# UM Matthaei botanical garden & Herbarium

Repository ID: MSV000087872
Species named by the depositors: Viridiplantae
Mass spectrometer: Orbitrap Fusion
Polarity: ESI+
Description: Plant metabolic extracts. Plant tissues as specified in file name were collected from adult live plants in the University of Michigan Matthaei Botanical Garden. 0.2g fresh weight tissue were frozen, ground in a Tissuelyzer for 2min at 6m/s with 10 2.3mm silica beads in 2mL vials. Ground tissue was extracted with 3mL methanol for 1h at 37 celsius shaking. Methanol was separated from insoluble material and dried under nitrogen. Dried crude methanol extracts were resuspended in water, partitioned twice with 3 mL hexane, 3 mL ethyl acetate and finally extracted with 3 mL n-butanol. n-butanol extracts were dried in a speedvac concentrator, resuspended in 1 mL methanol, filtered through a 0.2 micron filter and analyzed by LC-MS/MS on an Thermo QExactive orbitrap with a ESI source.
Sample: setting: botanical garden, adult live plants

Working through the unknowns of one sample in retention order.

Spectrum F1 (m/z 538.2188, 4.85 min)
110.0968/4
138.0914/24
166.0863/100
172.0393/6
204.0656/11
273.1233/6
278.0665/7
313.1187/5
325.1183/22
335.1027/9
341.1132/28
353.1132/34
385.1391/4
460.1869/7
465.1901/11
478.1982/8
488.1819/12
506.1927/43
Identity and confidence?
Peaks explained: 506.1927 C27H28N3O7+, 166.0863 C9H12NO2+. C28H32N3O8+; most likely C28H31N3O8 as [M+H]+. No structure assigned. (p = 0.82)

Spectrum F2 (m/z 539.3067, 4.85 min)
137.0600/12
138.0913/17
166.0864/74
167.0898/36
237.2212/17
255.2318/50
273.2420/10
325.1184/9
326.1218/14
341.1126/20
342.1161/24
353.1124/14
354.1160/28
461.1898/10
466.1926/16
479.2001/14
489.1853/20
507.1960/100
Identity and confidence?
Ion formula C25H47O12+; adduct and structure open. This scan alone may not settle the call. Some main peaks are unassigned, so the spectrum may be mixed.

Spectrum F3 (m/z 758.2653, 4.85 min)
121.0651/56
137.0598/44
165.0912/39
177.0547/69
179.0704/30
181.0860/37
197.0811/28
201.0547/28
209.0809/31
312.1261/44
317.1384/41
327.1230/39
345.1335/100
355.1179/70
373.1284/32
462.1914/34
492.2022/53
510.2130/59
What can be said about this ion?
Peaks explained: 355.1179 C20H19O6+, 345.1335 C19H21O6+. C37H44NO16+; most likely C37H43NO16 as [M+H]+. No structure assigned. (p = 0.75)

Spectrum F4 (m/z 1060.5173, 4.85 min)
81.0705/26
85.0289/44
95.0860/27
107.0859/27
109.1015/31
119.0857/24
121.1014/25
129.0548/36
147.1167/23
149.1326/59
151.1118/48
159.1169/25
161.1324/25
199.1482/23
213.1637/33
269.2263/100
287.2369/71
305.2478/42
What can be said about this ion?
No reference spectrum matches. No confident formula. Low-mass fragments fit 151.1118 C10H15O+, 149.1326 C11H17+, 129.0548 C6H9O3+, 109.1015 C8H13+, 107.0859 C8H11+, 95.0860 C7H11+, 85.0289 C4H5O2+, 81.0705 C6H9+.

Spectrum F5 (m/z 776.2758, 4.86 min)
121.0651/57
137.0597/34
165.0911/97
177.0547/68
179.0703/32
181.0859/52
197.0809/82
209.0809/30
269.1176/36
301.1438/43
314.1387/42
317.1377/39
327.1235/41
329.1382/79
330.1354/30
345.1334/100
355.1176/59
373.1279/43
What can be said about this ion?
C37H46NO17+; most likely C37H45NO17 as [M+H]+. No structure assigned. This scan alone may not settle the call. (p = 0.72)

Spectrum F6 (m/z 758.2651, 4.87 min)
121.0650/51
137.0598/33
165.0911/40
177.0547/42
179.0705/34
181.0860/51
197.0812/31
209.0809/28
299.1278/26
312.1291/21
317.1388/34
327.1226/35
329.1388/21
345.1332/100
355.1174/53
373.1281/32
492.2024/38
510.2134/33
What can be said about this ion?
Fragment formulas: 355.1174 C20H19O6+, 345.1332 C19H21O6+, 121.0650 C8H9O+. C37H44NO16+; most likely C37H43NO16 as [M+H]+. No structure assigned. (p = 0.75)

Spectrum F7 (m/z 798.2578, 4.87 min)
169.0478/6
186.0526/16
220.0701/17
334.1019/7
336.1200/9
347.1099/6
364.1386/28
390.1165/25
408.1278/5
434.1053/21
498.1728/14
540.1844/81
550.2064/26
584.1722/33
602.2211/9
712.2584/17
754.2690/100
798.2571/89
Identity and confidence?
Peaks explained: 754.2690 C36H45NNaO15+, 540.1844 C26H31NNaO10+, 364.1386 C18H22NO7+. C37H45NNaO17+; most likely C37H45NO17 as [M+Na]+. No structure assigned. (p = 0.82)

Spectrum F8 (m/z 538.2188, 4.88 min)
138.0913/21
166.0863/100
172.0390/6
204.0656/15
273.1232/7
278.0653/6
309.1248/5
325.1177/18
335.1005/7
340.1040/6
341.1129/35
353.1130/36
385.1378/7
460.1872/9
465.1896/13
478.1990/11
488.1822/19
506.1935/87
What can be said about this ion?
Assigned ions: 506.1935 C27H28N3O7+, 353.1130 C19H17N2O5+, 341.1129 C18H17N2O5+, 166.0863 C9H12NO2+. C28H32N3O8+; most likely C28H31N3O8 as [M+H]+. No structure assigned. (p = 0.82)

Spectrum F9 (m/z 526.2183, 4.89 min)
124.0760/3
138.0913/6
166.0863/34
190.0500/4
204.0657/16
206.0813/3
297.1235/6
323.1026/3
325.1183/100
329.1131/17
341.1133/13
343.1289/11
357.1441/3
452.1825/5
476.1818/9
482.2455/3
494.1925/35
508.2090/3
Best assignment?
C27H32N3O8+; most likely C27H31N3O8 as [M+H]+. No structure assigned. Class: Tetrapyrroles and derivatives. (p = 0.86)

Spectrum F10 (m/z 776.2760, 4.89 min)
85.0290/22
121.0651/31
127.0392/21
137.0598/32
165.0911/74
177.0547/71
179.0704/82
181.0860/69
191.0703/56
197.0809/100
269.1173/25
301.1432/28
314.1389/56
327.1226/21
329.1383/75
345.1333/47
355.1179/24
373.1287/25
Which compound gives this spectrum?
C37H46NO17+; most likely C37H45NO17 as [M+H]+. No structure assigned. This scan alone may not settle the call. (p = 0.72)

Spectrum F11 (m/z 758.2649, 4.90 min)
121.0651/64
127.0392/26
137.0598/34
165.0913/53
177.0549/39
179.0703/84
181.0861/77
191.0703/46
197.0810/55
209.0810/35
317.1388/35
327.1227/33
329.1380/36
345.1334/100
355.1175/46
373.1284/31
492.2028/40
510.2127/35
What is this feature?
Main product ions: 345.1334 C19H21O6+, 181.0861 C10H13O3+, 179.0703 C10H11O3+, 121.0651 C8H9O+. C37H44NO16+; most likely C37H43NO16 as [M+H]+. No structure assigned. (p = 0.75)

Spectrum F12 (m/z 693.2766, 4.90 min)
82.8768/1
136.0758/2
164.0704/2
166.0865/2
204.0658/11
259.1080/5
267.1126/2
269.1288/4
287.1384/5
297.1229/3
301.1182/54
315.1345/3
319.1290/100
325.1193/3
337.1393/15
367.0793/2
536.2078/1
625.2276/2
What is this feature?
Assigned ions: 319.1290 C16H19N2O5+, 301.1182 C16H17N2O4+. Ion formula probably C35H41N4O11+. Class: Tetrapyrroles and derivatives. (p = 0.74)

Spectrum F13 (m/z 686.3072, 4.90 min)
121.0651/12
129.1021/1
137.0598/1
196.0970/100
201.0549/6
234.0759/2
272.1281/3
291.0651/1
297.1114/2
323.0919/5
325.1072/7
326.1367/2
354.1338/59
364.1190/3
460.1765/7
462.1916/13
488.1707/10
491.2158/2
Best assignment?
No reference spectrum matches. Ranked ion formulas (unconfirmed): C38H44N3O9+ 0.15. Low-mass fragments fit 121.0651 C8H9O+.

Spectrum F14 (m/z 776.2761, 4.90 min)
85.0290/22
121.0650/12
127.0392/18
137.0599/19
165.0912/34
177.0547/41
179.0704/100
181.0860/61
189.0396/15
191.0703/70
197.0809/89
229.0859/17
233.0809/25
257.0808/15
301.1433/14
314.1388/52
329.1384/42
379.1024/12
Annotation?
Fragments: 197.0809 C10H13O4+, 191.0703 C11H11O3+, 179.0704 C10H11O3+. C37H46NO17+; most likely C37H45NO17 as [M+H]+. No structure assigned. (p = 0.78)

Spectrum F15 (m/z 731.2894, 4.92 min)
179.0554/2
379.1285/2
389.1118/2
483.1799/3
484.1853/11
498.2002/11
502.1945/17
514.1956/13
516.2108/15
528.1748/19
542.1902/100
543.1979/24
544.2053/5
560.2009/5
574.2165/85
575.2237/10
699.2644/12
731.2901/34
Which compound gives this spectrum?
Ion formula probably C37H47O15+. This scan alone may not settle the call. Some main peaks are unassigned, so the spectrum may be mixed.

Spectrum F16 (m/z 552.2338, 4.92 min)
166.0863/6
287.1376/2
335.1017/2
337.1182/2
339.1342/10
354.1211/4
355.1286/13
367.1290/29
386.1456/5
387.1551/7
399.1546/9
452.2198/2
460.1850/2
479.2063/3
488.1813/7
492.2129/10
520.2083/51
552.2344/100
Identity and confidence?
Main product ions: 520.2083 C28H30N3O7+, 492.2129 C27H30N3O6+, 399.1546 C21H23N2O6+, 367.1290 C20H19N2O5+, 355.1286 C19H19N2O5+, 339.1342 C19H19N2O4+. C29H34N3O8+; most likely C29H33N3O8 as [M+H]+. No structure assigned. (p = 0.89)

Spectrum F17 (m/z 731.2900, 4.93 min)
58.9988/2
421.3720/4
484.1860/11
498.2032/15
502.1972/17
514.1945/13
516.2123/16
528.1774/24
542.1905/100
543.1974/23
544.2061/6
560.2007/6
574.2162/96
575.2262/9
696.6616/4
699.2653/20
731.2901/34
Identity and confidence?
Ion formula probably C37H47O15+. This scan alone may not settle the call. Some main peaks are unassigned, so the spectrum may be mixed.

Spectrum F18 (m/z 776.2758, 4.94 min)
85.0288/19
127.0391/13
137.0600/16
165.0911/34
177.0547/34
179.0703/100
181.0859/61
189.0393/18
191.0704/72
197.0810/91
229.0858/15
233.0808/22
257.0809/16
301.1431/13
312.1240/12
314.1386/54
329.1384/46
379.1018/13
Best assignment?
Peaks explained: 329.1384 C19H21O5+, 314.1386 C18H20NO4+, 197.0810 C10H13O4+, 191.0704 C11H11O3+, 181.0859 C10H13O3+, 179.0703 C10H11O3+. C37H46NO17+; most likely C37H45NO17 as [M+H]+. No structure assigned. (p = 0.78)

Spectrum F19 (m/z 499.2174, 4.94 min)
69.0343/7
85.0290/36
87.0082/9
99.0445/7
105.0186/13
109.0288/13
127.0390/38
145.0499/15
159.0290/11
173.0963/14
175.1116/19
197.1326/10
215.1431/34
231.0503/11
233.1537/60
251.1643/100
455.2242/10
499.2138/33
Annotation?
Assigned ions: 251.1643 C15H23O3+, 233.1537 C15H21O2+, 127.0390 C6H7O3+. C24H35O11+; most likely C24H34O11 as [M+H]+. No structure assigned. (p = 0.72)

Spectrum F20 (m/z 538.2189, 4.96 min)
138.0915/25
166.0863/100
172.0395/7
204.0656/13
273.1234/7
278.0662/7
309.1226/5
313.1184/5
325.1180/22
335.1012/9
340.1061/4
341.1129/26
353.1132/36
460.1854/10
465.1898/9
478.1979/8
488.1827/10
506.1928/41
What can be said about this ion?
Main product ions: 506.1928 C27H28N3O7+, 353.1132 C19H17N2O5+, 166.0863 C9H12NO2+. C28H32N3O8+; most likely C28H31N3O8 as [M+H]+. No structure assigned. (p = 0.82)

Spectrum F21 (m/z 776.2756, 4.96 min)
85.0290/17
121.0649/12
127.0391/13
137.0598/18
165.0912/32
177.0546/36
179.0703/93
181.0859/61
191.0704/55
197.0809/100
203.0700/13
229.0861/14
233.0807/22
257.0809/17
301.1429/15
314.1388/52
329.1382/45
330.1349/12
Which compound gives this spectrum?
Fragments: 197.0809 C10H13O4+, 179.0703 C10H11O3+. C37H46NO17+; most likely C37H45NO17 as [M+H]+. No structure assigned. (p = 0.78)

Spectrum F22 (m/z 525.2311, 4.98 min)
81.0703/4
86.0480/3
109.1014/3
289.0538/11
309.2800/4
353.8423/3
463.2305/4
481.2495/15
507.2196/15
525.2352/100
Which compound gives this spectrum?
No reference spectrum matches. No confident formula. Low-mass fragments fit 109.1014 C8H13+, 81.0703 C6H9+.

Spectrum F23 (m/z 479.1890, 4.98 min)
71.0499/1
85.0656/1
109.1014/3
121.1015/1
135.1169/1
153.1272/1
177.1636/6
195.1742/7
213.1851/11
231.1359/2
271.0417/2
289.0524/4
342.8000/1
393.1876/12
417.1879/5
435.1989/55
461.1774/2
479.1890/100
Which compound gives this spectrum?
C22H32NaO10+; most likely C22H32O10 as [M+Na]+. No structure assigned. This scan alone may not settle the call. (p = 0.88).
Chance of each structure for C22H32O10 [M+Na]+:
  CC1=CC(=O)CC(C)(C)C1C=CC(C)OC1OC(COC(=O)CC(=O)O)C(O)C(O)C1O (in silico), p=0.12
  other, p=0.88

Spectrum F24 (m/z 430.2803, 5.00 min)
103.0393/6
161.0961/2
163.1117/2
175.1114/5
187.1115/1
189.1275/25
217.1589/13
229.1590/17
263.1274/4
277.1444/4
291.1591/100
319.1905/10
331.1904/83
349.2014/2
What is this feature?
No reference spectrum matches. Ranked ion formulas (unconfirmed): C22H40NO7+ 0.46. Low-mass fragments fit 103.0393 C4H7O3+.

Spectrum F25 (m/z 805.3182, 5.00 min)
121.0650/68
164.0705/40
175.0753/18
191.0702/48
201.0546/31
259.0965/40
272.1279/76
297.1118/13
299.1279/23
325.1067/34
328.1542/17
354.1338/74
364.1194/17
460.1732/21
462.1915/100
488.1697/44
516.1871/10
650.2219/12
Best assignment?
Ion formula probably C42H49N2O14+. This ion alone may not settle the call. (p = 0.65)
